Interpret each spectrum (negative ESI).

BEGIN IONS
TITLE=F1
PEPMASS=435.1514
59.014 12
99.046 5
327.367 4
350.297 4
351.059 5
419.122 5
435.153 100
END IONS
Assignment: Tentative composition C18H27O12-. This scan alone may not settle the call. tR 3.6 min. CE 30.

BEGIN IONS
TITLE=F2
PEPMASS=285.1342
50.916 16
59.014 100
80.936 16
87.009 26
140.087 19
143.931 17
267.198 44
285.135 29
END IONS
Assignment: Tentative composition C14H21O6-. This scan alone may not settle the call. The spectrum may be mixed. tR 3.6 min. CE 30.
Peaks: 59.014: C2H3O2-; 87.009: C3H3O3-; 285.135: C14H21O6- (precursor)

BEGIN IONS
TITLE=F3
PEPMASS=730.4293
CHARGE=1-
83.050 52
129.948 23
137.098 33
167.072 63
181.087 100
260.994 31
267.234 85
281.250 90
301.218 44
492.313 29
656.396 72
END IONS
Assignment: Tentative composition C37H65NO11P-. tR 3.6 min. CE 30.

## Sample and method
Organism: Caenorhabditis elegans
MS platform: Thermo Orbitrap ID-X Tribrid
Method: negative mode lipidomics, C18
Time: day 1 adult
Material: whole worms (day 1 adults)
Medium: NGM plates with OP50, 51 mM NaCl
Genotype: wild type
Sample: sample source: C.Elegans tissue
Title: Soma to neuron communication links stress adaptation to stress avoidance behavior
